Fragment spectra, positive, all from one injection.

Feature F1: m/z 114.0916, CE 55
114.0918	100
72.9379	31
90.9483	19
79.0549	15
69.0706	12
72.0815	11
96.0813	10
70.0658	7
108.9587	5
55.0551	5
Likely formula C6H11NO ([M+H]+, ion C6H12NO+). Estimated probability 0.75. The spectrum may be mixed. Eluted at 15.7 min.
Ranked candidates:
  Caprolactam, OC1=NCCCCC1 as [M+H]+ (12%)
  Aminocaproic acid, NCCCCCC(=O)O as [M+H-H2O]+ (4%)
  Leucine, CC(C)CC(N)C(=O)O as [M+H-H2O]+ (4%)
  3-iminohexan-2-one, CCCC(=N)C(C)=O as [M+H]+ (3%)
  something else (77%)
Assigned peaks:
  114.0918 = C6H12NO+ (precursor)
  96.0813 = C6H10N+ loss of H2O
  79.0549 = C6H7+ loss of H2O + NH3
  72.0815 = C4H10N+ loss of C2H2O
  70.0658 = C4H8N+ loss of C2H4O
  69.0706 = C5H9+ loss of CH3NO
  55.0551 = C4H7+ loss of C2H5NO

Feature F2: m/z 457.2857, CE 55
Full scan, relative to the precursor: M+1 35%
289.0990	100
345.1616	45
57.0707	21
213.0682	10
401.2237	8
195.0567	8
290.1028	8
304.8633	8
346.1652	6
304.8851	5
Likely formula C28H41O3P ([M+H]+, ion C28H42O3P+). Eluted at 15.7 min.

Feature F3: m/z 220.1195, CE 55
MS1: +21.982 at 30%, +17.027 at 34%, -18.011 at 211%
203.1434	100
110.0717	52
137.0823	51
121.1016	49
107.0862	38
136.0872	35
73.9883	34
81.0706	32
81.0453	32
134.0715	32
Composition C10H14N5O+; not identified further. Another ion of the same compound would help confirm this. Estimated probability 0.97. Eluted at 15.7 min.
Assigned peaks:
  137.0823 = C6H9N4+ loss of C4H5NO
  136.0872 = C7H10N3+ loss of C3H4N2O
  134.0715 = C7H8N3+ loss of C3H6N2O
  110.0717 = C5H8N3+
  81.0706 = C6H9+
  81.0453 = C4H5N2+

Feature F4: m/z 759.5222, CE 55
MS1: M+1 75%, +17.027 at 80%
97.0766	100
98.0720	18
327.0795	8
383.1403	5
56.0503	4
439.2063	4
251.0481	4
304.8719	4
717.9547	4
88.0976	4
Fragments with one fitting formula: 98.0720 C4H8N3+, 97.0766 C5H9N2+. Eluted at 15.7 min.

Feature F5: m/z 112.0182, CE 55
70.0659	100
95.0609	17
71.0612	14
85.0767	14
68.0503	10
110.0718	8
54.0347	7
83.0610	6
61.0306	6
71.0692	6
Not annotated. The spectrum may be mixed. Eluted at 15.7 min.

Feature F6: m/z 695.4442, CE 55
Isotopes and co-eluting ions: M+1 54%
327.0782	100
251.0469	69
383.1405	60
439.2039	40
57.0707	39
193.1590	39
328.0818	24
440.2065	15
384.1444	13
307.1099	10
Unassigned. Eluted at 15.7 min.

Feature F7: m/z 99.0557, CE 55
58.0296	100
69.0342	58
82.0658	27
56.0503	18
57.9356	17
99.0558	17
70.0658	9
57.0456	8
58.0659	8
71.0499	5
Tentative composition C4H7N2O+. Estimated probability 0.89. The spectrum may be mixed. Eluted at 15.8 min.
Assigned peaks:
  99.0558 = C4H7N2O+ (precursor)
  58.0296 = C2H4NO+ loss of C2H3N
  57.0456 = C2H5N2+ loss of C2H2O
  56.0503 = C3H6N+ loss of HNCO

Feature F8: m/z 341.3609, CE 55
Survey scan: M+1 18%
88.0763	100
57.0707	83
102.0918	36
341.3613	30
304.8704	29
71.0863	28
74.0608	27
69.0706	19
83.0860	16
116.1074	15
Tentatively Docosanamide, CCCCCCCCCCCCCCCCCCCCCC(N)=O or a related isomer (C22H45NO, [M+H]+). Class: Fatty Acyls. The selected precursor is its M+1 isotope peak. Estimated probability 0.57. Eluted at 15.8 min.

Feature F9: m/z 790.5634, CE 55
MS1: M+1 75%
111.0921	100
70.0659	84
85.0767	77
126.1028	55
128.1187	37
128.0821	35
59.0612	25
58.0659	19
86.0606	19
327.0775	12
Fragments with one fitting formula: 128.1187 C6H14N3+, 128.0821 C5H10N3O+, 126.1028 C6H12N3+, 111.0921 C6H11N2+, 86.0606 C4H8NO+, 85.0767 C4H9N2+, 70.0659 C4H8N+. Commonly read as 70.0659 (proline immonium), though other structures fit. Eluted at 15.8 min.

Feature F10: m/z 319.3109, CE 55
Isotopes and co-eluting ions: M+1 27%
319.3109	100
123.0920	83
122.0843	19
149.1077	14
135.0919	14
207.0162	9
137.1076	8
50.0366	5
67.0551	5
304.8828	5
Tentative composition C21H39N2+. Estimated probability 0.85. Eluted at 15.8 min.
Assigned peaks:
  319.3109 = C21H39N2+ (precursor)
  149.1077 = C9H13N2+
  137.1076 = C8H13N2+
  135.0919 = C8H11N2+
  123.0920 = C7H11N2+
  122.0843 = C7H10N2+•
  67.0551 = C5H7+

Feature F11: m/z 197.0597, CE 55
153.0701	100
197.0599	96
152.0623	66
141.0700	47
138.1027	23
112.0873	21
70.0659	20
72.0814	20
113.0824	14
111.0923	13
Precursor loses CO2 to 153.0701. Fragments with one fitting formula: 141.0700 C11H9+, 72.0814 C4H10N+, 70.0659 C4H8N+. Commonly read as 70.0659 (proline immonium), though other structures fit. Eluted at 15.8 min.

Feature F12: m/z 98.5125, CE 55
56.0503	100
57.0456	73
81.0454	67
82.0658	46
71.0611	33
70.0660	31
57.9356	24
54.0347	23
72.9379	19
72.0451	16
Unassigned. The spectrum may be mixed. Eluted at 15.8 min.

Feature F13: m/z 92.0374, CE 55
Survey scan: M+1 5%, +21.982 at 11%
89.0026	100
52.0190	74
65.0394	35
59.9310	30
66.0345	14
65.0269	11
Precursor loses HCN to 65.0269. Eluted at 15.8 min.

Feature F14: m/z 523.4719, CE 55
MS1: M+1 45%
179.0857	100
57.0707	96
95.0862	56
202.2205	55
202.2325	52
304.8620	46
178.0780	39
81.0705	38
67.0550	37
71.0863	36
Tentative composition C33H63O4+. Another ion of the same compound would help confirm this. Eluted at 15.8 min.

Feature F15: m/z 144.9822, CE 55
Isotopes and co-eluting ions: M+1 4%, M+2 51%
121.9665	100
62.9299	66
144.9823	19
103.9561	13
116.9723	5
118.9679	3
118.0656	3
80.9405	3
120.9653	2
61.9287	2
Likely inorganic or metal-containing ion. Estimated probability 0.80. Eluted at 15.8 min.

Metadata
Species: Bacteroides thetaiotaomicron
Mass spectrometer: Thermo Q-Exactive HF
Study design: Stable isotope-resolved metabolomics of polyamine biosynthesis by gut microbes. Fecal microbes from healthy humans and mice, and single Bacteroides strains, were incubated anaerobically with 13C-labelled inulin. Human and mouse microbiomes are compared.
This injection: method: Fmoc-derivatization-LC-HRMS; strain: ATCC 29148; treatment: 13C-labelled inulin tracer; time: 24 h; material: microbial cells
Data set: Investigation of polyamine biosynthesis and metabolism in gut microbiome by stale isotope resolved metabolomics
